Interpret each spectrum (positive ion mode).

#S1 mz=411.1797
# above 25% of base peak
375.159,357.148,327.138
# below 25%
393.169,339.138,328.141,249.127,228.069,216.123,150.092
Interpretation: Ion formula probably C16H31N2O8S+. (p = 0.67). Retention 37 s.
Fragment ions: m/z 393.169 C16H29N2O7S+ (loss of H2O); m/z 375.159 C16H27N2O6S+ (loss of 2 H2O); m/z 357.148 C16H25N2O5S+ (loss of 3 H2O); m/z 339.138 C16H23N2O4S+ (loss of H8O4); m/z 327.138 C15H23N2O4S+ (loss of CH8O4); m/z 249.127 C10H21N2O3S+; m/z 216.123 C10H18NO4+; m/z 150.092 C9H12NO+

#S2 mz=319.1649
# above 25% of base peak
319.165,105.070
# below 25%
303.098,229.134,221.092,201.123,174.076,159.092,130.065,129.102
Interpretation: Small ions: 159.092 C10H11N2+, 130.065 C9H8N+, 105.070 C8H9+. Tentative formulas, best first: C17H23N2O4+, score 0.31. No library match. Retention 49 s.

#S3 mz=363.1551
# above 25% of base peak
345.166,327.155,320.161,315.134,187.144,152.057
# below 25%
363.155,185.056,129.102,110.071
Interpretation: Ion formula probably C18H23N2O6+. Another ion of the same compound would help confirm this. Retention 52 s.

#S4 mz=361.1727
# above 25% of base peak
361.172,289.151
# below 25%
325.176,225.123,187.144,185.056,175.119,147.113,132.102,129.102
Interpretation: C14H25N4O7+; most likely C14H24N4O7 as [M+H]+. No structure assigned. This scan alone may not settle the call. (p = 0.76). Retention 53 s.
Fragment ions: m/z 361.172 precursor; m/z 289.151 C11H21N4O5+ (loss of C3H4O2); m/z 225.123 C11H17N2O3+; m/z 187.144 C9H19N2O2+; m/z 185.056 C7H9N2O4+; m/z 175.119 C6H15N4O2+; m/z 147.113 C6H15N2O2+; m/z 132.102 C6H14NO2+

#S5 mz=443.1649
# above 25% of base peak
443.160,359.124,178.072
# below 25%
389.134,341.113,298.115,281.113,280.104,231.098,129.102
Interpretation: Precursor loses 3 H2O to 389.134. No formula scored well. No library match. Retention 63 s.

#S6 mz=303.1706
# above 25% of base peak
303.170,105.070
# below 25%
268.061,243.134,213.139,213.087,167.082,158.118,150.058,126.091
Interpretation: Small ions: 167.082 C8H11N2O2+, 158.118 C8H16NO2+, 126.091 C7H12NO+, 105.070 C8H9+. Tentative formulas, best first: C17H23N2O3+, score 0.19. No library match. Retention 71 s.

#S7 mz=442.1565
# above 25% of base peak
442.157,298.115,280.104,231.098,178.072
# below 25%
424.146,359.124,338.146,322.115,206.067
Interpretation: Ion formula probably C17H24N5O9+. (p = 0.56). Retention 73 s.
Fragment ions: m/z 442.157 precursor; m/z 424.146 C17H22N5O8+ (loss of H2O); m/z 338.146 C14H20N5O5+; m/z 322.115 C13H16N5O5+; m/z 280.104 C11H14N5O4+; m/z 231.098 C9H15N2O5+; m/z 206.067 C8H8N5O2+; m/z 178.072 C7H8N5O+

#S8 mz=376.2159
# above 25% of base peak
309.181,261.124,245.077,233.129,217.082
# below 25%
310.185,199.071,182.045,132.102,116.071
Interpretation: Small ions: 132.102 C6H14NO2+, 116.071 C5H10NO2+. No formula scored well. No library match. Retention 75 s.

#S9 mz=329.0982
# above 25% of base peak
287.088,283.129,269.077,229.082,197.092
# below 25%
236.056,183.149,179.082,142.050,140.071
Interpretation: Ion formula probably C13H17N2O8+. (p = 0.81). Retention 79 s.
Fragment ions: m/z 287.088 C11H15N2O7+ (loss of C2H2O); m/z 269.077 C11H13N2O6+ (loss of C2H4O2); m/z 236.056 C11H10NO5+ (loss of C2H7NO3); m/z 229.082 C9H13N2O5+; m/z 197.092 C9H13N2O3+; m/z 179.082 C9H11N2O2+; m/z 142.050 C6H8NO3+; m/z 140.071 C7H10NO2+

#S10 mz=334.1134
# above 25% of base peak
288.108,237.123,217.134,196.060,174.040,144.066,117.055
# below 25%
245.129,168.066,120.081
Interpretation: C13H20NO9+; most likely C13H19NO9 as [M+H]+. No structure assigned. (p = 0.84). Retention 81 s.
Fragment ions: m/z 288.108 C12H18NO7+ (loss of CH2O2); m/z 196.060 C9H10NO4+; m/z 174.040 C6H8NO5+; m/z 168.066 C8H10NO3+; m/z 144.066 C6H10NO3+; m/z 117.055 C5H9O3+

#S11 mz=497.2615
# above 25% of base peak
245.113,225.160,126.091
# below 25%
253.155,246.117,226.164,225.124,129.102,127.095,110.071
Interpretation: Ion formula probably C23H37N4O8+. Another ion of the same compound would help confirm this. (p = 0.58). Retention 90 s.
Fragment ions: m/z 253.155 C13H21N2O3+; m/z 245.113 C10H17N2O5+; m/z 225.160 C12H21N2O2+; m/z 126.091 C7H12NO+; m/z 110.071 C5H8N3+

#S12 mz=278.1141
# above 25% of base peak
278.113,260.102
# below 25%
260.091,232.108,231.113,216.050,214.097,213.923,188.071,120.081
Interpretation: Ion formula probably C13H16N3O4+. (p = 0.70). Retention 91 s.
Fragment ions: m/z 278.113 precursor; m/z 260.102 C13H14N3O3+ (loss of H2O); m/z 232.108 C12H14N3O2+ (loss of CH2O2); m/z 214.097 C12H12N3O+ (loss of CH2O2 + H2O); m/z 188.071 C11H10NO2+ (loss of C2H6N2O2)

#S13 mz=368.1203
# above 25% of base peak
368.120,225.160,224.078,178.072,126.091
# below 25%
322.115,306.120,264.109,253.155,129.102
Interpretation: Ion formula probably C14H18N5O7+. (p = 0.57). Retention 96 s.
Fragment ions: m/z 368.120 precursor; m/z 322.115 C13H16N5O5+ (loss of CH2O2); m/z 306.120 C13H16N5O4+ (loss of CH2O3); m/z 264.109 C11H14N5O3+; m/z 224.078 C8H10N5O3+; m/z 178.072 C7H8N5O+; m/z 126.091 C7H12NO+

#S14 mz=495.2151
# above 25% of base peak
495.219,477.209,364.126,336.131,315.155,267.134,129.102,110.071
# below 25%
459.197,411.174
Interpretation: Small ions: 110.071 C5H8N3+. No formula scored well. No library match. Retention 99 s.

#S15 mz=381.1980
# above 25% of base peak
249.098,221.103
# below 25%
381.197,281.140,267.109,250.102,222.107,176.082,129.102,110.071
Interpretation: Small ions: 110.071 C5H8N3+. No formula scored well. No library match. Retention 102 s.

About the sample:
Source: Bacillus sp. YR335
MS platform: Q Exactive
Run details: extract: methanol-water (1:1); medium: R2A; strain: Bacillus sp. YR335; method: C18 reverse phase, positive mode, Q Exactive; material: culture supernatant
Data set: Populus trees 153 microbial isolates
